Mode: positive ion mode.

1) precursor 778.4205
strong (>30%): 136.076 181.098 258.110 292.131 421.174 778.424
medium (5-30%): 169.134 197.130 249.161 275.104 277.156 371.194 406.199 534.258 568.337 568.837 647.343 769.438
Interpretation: Fragments with one fitting formula: 169.134 C9H17N2O+, 136.076 C8H10NO+. Often a marker: 136.076 (tyrosine immonium); isomers are possible. Observed at 4.3 min.

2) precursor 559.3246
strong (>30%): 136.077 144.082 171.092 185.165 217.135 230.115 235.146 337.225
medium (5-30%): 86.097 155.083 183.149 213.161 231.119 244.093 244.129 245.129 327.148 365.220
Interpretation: Tentative composition C28H43N6O6+. This scan alone may not settle the call. Confidence 0.65. Observed at 4.3 min.
Annotated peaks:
- 86.097 C5H12N+
- 136.077 C8H10NO+
- 144.082 C10H10N+
- 171.092 C11H11N2+
- 183.149 C10H19N2O+
- 185.165 C10H21N2O+
- 213.161 C11H21N2O2+
- 217.135 C13H17N2O+
- 230.115 C9H16N3O4+
- 244.093 C9H14N3O5+
- 244.129 C10H18N3O4+
- 245.129 C14H17N2O2+
- 327.148 C19H21NO4+•
- 337.225 C17H29N4O3+

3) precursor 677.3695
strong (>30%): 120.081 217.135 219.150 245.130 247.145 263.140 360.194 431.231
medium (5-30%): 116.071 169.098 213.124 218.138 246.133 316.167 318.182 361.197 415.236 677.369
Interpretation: Likely CC(NC(=O)C(NC(=O)C(N)Cc1ccccc1)C(C)C)C(=O)N1CCCC1C(=O)NC(Cc1ccccc1)C(=O)N1CCCC1C(=O)O or a close isomer (C36H48N6O7, [M+H]+). Class: Polypeptides. Confidence 0.76. Observed at 4.3 min.
Chance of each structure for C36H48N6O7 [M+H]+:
- CC(NC(=O)C(NC(=O)C(N)Cc1ccccc1)C(C)C)C(=O)N1CCCC1C(=O)NC(Cc1ccccc1)C(=O)N1CCCC1C(=O)O: 76%
- something else: 24%
Annotated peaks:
- 116.071 C5H10NO2+
- 120.081 C8H10N+
- 169.098 C8H13N2O2+
- 213.124 C10H17N2O3+
- 217.135 C13H17N2O+
- 219.150 C13H19N2O+
- 245.130 C14H17N2O2+
- 247.145 C14H19N2O2+
- 263.140 C14H19N2O3+
- 316.167 C17H22N3O3+
- 318.182 C17H24N3O3+
- 677.369 C36H49N6O7+ precursor

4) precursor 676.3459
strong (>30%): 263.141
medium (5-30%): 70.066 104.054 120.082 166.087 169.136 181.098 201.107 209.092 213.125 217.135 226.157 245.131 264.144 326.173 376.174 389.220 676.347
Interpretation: Fragments with one fitting formula: 166.087 C9H12NO2+, 120.082 C8H10N+. Observed at 4.4 min.

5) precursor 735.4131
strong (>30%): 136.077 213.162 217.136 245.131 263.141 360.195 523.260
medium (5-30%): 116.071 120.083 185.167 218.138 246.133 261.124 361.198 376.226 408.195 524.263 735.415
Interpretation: Composition C39H55N6O8+; not identified further. Observed at 4.5 min.

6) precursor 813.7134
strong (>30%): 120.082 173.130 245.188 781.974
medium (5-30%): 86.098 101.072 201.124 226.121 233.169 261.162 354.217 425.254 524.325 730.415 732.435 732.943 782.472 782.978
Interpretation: Fragments with one fitting formula: 101.072 C4H9N2O+. Observed at 4.6 min.

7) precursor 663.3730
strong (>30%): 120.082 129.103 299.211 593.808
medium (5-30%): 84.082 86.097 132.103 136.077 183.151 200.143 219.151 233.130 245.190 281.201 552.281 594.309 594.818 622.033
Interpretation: Fragments with one fitting formula: 132.103 C6H14NO2+. Observed at 4.6 min.

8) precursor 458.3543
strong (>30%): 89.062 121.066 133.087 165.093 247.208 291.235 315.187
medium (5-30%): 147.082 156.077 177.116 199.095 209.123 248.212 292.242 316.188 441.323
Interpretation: Fragments with one fitting formula: 156.077 C6H10N3O2+, 133.087 C6H13O3+. Often a marker: 133.087 (polyethylene glycol unit); isomers are possible. Observed at 7.5 min.

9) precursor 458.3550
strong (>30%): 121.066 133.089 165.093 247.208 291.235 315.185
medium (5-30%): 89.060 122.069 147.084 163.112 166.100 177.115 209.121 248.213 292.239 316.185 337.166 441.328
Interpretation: Precursor loses NH3 to 441.328. Fragments with one fitting formula: 89.060 C4H9O2+. Often a marker: 89.060 (polyethylene glycol unit); isomers are possible. Observed at 7.6 min.

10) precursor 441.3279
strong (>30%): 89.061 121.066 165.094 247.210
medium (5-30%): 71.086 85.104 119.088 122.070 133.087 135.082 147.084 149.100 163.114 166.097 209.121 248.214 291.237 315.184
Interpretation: Fragments with one fitting formula: 71.086 C5H11+. Observed at 7.7 min.

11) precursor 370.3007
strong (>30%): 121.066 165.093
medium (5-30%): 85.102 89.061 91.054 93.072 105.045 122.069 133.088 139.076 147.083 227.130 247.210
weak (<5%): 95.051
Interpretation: Fragments with one fitting formula: 105.045 C6H5N2+, 91.054 C7H7+, 85.102 C6H13+. Observed at 7.7 min.

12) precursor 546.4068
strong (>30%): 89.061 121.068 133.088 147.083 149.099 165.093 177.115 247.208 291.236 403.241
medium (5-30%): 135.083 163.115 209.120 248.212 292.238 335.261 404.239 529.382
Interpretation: Precursor loses NH3 to 529.382. Observed at 7.8 min.

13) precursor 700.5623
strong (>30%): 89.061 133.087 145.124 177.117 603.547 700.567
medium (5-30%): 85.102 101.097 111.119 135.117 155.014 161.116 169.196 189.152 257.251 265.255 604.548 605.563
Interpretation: Fragments with one fitting formula: 169.196 C12H25+, 135.117 C10H15+, 133.087 C6H13O3+, 101.097 C6H13O+. Often a marker: 133.087 (polyethylene glycol unit); isomers are possible. Observed at 9.2 min.

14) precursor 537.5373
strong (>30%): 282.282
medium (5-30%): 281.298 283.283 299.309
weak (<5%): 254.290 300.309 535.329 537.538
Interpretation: Tentative composition C34H69N2O2+. This scan alone may not settle the call. Some main peaks are unassigned, so the spectrum may be mixed. Observed at 11.9 min.

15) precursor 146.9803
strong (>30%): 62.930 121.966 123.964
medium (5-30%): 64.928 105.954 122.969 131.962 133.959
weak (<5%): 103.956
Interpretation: Likely inorganic or metal-containing ion. Confidence 0.80. Observed at 13.1 min.

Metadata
Source given for the study: food metagenome
Acquired on: maXis
Extract: ethanol-water (19:1)
Setting: solid material, frozen
Method: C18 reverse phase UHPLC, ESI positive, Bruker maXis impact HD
Material: Cheese_cow_soft_bloomy
Project: GFOP - Food - Beverage - Data set 1
